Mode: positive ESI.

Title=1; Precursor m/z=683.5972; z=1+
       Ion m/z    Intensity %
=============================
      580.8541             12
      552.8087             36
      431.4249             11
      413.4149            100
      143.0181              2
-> [M+H]+ of C42H82O4S; a weak lead is octadecyl 3-(3-octadecoxy-3-oxopropyl)sulfanylpropanoate, CCCCCCCCCCCCCCCCCCOC(=O)CCSCCC(=O)OCCCCCCCCCCCCCCCCCC or something close to it. This scan alone may not settle the call. Eluted at 69.7 min.
Peaks: 431.4249: C30H55O+; 413.4149: C27H57S+
Candidates for C42H82O4S [M+H]+, with the chance of each: octadecyl 3-(3-octadecoxy-3-oxopropyl)sulfanylpropanoate, CCCCCCCCCCCCCCCCCCOC(=O)CCSCCC(=O)OCCCCCCCCCCCCCCCCCC, p=0.54; other, p=0.46

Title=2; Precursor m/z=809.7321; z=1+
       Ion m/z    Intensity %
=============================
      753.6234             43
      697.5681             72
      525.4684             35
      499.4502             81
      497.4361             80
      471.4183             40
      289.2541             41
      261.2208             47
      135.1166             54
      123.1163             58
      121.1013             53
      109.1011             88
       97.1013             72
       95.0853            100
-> Tentative composition C49H97N2O6+. This ion alone may not settle the call. Eluted at 69.7 min.
Peaks: 499.4502: C29H59N2O4+; 471.4183: C27H55N2O4+; 289.2541: C20H33O+; 261.2208: C18H29O+; 135.1166: C10H15+; 123.1163: C9H15+; 121.1013: C9H13+; 109.1011: C8H13+; 97.1013: C7H13+; 95.0853: C7H11+

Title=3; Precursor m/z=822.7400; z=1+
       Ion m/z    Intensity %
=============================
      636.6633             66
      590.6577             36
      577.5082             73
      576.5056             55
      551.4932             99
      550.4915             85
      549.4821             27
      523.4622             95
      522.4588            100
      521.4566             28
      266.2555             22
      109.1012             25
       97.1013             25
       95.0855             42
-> Fragments with one fitting formula: 109.1012 C8H13+, 97.1013 C7H13+, 95.0855 C7H11+. Eluted at 69.8 min.

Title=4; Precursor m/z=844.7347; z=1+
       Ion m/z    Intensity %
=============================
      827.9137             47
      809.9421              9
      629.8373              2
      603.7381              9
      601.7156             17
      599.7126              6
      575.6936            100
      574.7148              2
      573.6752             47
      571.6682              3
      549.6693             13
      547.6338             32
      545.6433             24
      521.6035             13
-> Composition C53H98NO6+; not identified further. This scan alone may not settle the call. Eluted at 69.6 min.

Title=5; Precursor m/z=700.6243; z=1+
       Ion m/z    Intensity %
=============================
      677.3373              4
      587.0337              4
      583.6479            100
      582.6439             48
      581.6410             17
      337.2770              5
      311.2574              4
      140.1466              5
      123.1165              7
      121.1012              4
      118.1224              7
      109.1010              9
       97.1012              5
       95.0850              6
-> Fragments with one fitting formula: 123.1165 C9H15+, 118.1224 C6H16NO+, 109.1010 C8H13+, 97.1012 C7H13+, 95.0850 C7H11+. Eluted at 69.7 min.

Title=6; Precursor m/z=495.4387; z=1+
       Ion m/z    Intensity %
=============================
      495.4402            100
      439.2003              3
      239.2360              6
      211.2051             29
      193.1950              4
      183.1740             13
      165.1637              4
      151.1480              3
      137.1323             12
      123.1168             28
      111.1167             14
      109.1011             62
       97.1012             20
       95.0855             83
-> Tentative composition C31H59O4+. Eluted at 69.8 min.
Peaks: 495.4402: C31H59O4+ (precursor); 239.2360: C16H31O+; 211.2051: C14H27O+; 193.1950: C14H25+; 183.1740: C12H23O+; 165.1637: C12H21+; 137.1323: C10H17+; 123.1168: C9H15+; 111.1167: C8H15+; 109.1011: C8H13+; 97.1012: C7H13+; 95.0855: C7H11+

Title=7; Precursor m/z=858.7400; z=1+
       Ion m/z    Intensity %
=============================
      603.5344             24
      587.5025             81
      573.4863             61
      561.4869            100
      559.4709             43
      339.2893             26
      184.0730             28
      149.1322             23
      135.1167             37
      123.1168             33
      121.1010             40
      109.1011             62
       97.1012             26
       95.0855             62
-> Fragments with one fitting formula: 149.1322 C11H17+, 135.1167 C10H15+, 123.1168 C9H15+, 121.1010 C9H13+, 109.1011 C8H13+, 97.1012 C7H13+, 95.0855 C7H11+. Eluted at 69.7 min.

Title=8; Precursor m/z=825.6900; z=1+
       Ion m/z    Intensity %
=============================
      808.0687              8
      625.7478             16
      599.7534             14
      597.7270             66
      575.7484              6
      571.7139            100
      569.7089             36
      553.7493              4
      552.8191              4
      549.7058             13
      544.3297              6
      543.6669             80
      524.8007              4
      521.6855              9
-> Composition C51H94NaO6+; not identified further. This scan alone may not settle the call. Eluted at 69.9 min.

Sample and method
Organism or sample type: Homo sapiens
MS platform: LTQ Orbitrap Velos
Study design: Lipidomics of primary human airway epithelial cells infected with icMERS-CoV or mock-infected, sampled over a 0-48 h time course. The study asks how the host lipid profile changes during coronavirus infection.
Treatment: icMERS-CoV infection
Time: 48 h
Material: primary human airway epithelial cells
Method: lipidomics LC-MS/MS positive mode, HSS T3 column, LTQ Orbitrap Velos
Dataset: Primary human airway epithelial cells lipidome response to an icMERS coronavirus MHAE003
